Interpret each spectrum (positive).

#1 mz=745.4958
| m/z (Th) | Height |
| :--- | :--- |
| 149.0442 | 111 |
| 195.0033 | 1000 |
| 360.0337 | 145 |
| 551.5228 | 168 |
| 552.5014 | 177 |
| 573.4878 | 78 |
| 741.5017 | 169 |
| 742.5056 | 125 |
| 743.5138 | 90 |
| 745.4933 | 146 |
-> Ion C38H75NaO10P+, likely [M+Na]+ of C38H75O10P; structure open. Likely class: Glycerophospholipids. Estimated probability 0.74. Eluted at 9.2 min.
Fragment ions: 149.0442: C5H9O5+; 745.4933: precursor

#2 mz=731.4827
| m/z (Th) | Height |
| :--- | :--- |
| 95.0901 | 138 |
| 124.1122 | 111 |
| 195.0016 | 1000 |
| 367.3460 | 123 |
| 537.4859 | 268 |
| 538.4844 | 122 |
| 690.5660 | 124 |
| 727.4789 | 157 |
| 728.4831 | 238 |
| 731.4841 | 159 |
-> Ion formula probably C37H73NaO10P+. Eluted at 9.2 min.
Fragment ions: 195.0016: C3H9NaO6P+; 731.4841: precursor

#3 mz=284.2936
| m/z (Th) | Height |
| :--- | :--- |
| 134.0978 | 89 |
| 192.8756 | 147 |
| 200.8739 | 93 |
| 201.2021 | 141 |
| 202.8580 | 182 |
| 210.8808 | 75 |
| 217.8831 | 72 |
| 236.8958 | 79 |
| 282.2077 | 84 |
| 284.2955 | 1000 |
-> Ion formula probably C18H38NO+. May be an in-source fragment. Eluted at 9.6 min.

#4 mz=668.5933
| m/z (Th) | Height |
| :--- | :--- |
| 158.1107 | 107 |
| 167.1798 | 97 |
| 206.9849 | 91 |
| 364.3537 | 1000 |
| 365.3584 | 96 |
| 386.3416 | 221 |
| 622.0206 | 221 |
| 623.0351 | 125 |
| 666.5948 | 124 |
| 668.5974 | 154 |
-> Low-mass fragments fit 167.1798 C12H23+. Eluted at 9.6 min.

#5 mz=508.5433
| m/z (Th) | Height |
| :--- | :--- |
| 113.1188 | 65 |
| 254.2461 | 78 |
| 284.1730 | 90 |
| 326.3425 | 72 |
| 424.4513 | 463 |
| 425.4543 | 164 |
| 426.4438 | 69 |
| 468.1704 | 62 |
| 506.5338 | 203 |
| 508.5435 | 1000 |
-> Ion formula probably C34H70NO+. Eluted at 9.8 min.

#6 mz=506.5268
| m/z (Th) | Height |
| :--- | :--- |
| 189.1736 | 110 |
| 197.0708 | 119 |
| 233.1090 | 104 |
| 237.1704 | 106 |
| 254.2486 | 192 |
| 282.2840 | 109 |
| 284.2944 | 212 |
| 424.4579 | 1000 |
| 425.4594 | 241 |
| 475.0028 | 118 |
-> Ion formula probably C34H68NO+. This scan alone may not settle the call. Much of the strong signal is not assigned to this ion. Eluted at 9.9 min.

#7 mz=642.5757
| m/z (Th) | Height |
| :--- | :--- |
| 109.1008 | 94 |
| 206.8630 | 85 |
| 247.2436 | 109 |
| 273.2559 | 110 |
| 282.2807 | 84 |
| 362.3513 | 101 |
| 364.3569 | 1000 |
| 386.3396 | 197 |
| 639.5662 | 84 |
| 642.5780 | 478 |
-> Formula candidates: C37H76N3O5+ (70% of fragment height). Low-mass fragments fit 109.1008 C8H13+. Eluted at 9.9 min.

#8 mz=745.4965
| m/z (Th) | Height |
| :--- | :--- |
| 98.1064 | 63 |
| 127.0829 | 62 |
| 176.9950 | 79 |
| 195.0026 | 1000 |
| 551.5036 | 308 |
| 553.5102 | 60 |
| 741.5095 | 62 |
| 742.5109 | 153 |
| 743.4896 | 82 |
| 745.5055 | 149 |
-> Ion C38H75NaO10P+, likely [M+Na]+ of C38H75O10P; structure open. Likely class: Glycerophospholipids. Estimated probability 0.90. Eluted at 10.0 min.
Fragment ions: 195.0026: C3H9NaO6P+; 745.5055: precursor

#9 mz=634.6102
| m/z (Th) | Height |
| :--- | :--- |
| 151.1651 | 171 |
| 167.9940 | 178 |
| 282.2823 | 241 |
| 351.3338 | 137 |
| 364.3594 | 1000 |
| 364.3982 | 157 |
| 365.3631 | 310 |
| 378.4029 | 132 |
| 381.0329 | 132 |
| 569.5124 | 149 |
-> Formula candidates: C41H80NO3+ (32% of fragment height). Eluted at 10.1 min.

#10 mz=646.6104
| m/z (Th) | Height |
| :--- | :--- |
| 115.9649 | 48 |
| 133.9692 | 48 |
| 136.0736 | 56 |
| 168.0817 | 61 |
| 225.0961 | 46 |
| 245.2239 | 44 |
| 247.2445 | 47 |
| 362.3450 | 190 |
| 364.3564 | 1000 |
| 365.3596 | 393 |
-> A weak lead: Cer 42:3;O2, C42H79NO3, [M+H]+. Estimated probability 0.57. Eluted at 10.1 min.
Fragment ions: 245.2239: C18H29+; 364.3564: C24H46NO+

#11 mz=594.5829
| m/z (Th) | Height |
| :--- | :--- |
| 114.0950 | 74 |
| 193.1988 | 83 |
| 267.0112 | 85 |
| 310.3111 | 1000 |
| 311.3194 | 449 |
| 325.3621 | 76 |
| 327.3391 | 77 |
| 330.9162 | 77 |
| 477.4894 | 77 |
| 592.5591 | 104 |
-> Ion formula probably C38H76NO3+. Estimated probability 0.55. Eluted at 10.2 min.
Structure candidates for C38H75NO3 [M+H]+, most likely first: 0.15 2-(octadecanoylamino)ethyl octadecanoate, CCCCCCCCCCCCCCCCCC(=O)NCCOC(=O)CCCCCCCCCCCCCCCCC; 0.85 other
Fragment ions: 310.3111: C20H40NO+

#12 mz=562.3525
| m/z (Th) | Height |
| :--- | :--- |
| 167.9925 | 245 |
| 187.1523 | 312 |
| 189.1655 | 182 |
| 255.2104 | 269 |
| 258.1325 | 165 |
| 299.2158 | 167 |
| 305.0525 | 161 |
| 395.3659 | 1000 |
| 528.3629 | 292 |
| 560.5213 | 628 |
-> Precursor loses H2S to 528.3629. Eluted at 10.2 min.

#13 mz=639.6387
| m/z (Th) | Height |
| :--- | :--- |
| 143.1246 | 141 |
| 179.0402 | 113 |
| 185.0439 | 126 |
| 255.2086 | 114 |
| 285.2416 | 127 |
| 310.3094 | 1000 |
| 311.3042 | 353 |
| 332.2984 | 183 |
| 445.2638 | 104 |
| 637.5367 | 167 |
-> A weak lead: Cer 40:1;O2, C40H79NO3, [M+NH4]+. Estimated probability 0.57. Eluted at 10.5 min.
Fragment ions: 255.2086: C19H27+; 285.2416: C17H33O3+; 310.3094: C20H40NO+; 311.3042: C19H39N2O+

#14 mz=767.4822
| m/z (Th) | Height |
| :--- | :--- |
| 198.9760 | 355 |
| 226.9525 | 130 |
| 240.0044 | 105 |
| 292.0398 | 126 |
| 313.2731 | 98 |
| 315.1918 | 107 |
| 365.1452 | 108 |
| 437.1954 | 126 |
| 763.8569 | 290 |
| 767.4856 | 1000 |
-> Ion formula probably C40H73NaO10P+. This scan alone may not settle the call. Eluted at 11.5 min.

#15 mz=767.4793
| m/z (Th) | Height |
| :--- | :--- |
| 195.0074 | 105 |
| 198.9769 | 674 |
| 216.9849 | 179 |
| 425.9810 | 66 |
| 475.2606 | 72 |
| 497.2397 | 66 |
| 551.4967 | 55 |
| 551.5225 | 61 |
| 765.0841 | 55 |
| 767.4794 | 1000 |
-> Ion formula probably C40H73NaO10P+. Eluted at 12.1 min.
Fragment ions: 198.9769: C5H5NaO5P+; 216.9849: C5H7NaO6P+; 475.2606: C25H41NaO5P+; 767.4794: precursor

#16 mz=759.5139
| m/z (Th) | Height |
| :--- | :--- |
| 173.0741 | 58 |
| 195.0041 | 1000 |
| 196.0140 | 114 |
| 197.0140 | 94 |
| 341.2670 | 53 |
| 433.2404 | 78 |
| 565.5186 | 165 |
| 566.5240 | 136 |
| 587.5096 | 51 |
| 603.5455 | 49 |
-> Ion C39H77NaO10P+, likely [M+Na]+ of C39H77O10P; structure open. Likely class: Glycerophospholipids. Estimated probability 0.91. Eluted at 12.2 min.
Fragment ions: 603.5455: C36H76O4P+

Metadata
MS platform: maXis
Sample metadata: method: C18 UHPLC, maXis Q-TOF ESI; run type: blank
Study: 20180213 NSF FGA metadata MassIVE
Repository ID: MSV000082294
